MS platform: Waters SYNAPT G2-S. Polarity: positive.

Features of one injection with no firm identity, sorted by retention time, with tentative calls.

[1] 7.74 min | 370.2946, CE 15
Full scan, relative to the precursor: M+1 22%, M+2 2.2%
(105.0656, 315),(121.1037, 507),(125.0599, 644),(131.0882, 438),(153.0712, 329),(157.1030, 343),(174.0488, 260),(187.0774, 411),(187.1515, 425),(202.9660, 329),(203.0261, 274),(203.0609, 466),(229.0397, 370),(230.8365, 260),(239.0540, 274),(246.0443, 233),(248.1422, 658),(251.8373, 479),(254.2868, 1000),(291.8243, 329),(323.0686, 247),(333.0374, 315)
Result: Best ion formula, uncertain: C21H40NO4+. Some main peaks are unassigned, so the spectrum may be mixed.

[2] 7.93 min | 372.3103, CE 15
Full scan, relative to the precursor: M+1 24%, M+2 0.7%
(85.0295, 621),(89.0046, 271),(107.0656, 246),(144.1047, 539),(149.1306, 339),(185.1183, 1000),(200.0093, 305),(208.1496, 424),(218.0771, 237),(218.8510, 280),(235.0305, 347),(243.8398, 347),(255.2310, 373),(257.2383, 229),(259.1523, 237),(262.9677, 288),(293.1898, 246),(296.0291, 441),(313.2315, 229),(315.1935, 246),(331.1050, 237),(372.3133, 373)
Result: Best ion formula, uncertain: C21H42NO4+. Some main peaks are unassigned, so the spectrum may be mixed.

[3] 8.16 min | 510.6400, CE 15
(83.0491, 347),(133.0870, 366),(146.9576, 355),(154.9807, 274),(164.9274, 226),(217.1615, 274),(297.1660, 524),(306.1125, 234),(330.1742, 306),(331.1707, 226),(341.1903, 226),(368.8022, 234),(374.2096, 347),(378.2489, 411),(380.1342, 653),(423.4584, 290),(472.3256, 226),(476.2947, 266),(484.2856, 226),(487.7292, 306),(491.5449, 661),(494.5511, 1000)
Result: Likely multiply charged ion. Another ion of the same compound would help confirm this. The spectrum may be mixed.

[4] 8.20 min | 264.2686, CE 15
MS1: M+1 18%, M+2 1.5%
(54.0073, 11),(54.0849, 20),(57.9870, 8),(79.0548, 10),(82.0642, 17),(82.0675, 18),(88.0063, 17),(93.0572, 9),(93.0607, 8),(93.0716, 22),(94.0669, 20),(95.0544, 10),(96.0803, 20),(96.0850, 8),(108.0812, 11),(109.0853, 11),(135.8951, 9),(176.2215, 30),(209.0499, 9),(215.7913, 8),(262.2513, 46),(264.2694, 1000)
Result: Formula: undetermined. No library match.

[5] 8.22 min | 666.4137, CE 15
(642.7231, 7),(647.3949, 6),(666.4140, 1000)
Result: Likely multiply charged ion. Another ion of the same compound would help confirm this. The spectrum may be mixed.

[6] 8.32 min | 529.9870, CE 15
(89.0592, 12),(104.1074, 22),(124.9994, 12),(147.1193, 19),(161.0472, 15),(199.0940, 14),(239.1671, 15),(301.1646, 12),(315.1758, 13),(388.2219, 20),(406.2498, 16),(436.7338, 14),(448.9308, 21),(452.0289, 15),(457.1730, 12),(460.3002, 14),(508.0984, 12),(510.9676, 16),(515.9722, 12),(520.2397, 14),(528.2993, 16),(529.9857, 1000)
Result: Likely multiply charged ion. Another ion of the same compound would help confirm this. The spectrum may be mixed.

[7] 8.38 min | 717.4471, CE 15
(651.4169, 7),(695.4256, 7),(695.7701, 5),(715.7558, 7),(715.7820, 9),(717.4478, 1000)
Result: Likely multiply charged ion. Another ion of the same compound would help confirm this. The spectrum may be mixed.

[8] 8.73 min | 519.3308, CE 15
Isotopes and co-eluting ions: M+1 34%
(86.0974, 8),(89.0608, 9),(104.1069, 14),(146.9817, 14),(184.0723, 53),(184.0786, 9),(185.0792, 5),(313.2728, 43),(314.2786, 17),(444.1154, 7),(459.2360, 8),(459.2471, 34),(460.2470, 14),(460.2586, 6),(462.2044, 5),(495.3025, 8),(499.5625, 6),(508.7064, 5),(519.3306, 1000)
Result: Precursor loses C3H9N to 460.2586. Formula: undetermined. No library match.

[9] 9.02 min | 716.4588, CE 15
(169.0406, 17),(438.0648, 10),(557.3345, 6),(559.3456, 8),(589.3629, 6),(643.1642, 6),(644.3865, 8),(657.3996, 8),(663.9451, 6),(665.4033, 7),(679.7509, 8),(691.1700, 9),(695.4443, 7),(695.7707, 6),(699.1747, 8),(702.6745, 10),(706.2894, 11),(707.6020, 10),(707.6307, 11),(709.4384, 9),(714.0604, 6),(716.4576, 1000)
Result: Likely multiply charged ion. Another ion of the same compound would help confirm this. The spectrum may be mixed.

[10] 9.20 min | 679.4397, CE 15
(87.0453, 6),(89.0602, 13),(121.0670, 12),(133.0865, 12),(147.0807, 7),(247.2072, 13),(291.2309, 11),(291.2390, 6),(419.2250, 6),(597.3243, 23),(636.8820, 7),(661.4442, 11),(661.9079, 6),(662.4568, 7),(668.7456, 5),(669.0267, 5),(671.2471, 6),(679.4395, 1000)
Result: Formula: undetermined. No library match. The spectrum may be mixed.

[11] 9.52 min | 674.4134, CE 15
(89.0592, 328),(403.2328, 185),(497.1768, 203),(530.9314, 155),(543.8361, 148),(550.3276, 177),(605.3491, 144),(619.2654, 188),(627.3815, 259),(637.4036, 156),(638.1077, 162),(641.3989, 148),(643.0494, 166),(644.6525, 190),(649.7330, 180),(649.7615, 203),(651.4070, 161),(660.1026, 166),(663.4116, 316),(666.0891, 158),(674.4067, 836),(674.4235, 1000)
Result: Best ion formula, uncertain: C33H64NNaO9P+. What was isolated is the M+2 isotope of that ion. The spectrum may be mixed.

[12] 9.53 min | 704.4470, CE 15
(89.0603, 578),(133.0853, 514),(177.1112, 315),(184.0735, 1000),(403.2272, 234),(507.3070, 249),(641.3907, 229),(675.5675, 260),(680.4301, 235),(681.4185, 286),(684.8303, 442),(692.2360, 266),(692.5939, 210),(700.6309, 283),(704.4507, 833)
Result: Likely multiply charged ion. Another ion of the same compound would help confirm this. The spectrum may be mixed.

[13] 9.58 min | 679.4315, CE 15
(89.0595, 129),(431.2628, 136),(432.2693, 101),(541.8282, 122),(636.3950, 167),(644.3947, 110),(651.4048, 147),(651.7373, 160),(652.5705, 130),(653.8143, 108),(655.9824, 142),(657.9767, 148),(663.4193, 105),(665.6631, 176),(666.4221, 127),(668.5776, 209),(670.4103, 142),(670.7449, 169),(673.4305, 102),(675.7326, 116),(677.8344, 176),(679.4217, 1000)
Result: Likely multiply charged ion. Another ion of the same compound would help confirm this. The spectrum may be mixed.

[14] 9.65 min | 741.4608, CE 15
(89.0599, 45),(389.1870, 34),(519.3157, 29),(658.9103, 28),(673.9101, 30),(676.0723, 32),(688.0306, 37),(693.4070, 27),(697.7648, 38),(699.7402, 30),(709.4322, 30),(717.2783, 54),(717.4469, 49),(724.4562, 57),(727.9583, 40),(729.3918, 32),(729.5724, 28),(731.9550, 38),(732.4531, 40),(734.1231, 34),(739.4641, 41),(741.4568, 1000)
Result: Likely multiply charged ion. Another ion of the same compound would help confirm this. The spectrum may be mixed.

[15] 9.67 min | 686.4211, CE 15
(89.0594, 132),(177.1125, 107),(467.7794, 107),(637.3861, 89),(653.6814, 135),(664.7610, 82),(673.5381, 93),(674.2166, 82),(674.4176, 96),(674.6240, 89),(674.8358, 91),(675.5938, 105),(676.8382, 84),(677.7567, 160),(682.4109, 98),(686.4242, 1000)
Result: Likely multiply charged ion. Another ion of the same compound would help confirm this. The spectrum may be mixed.
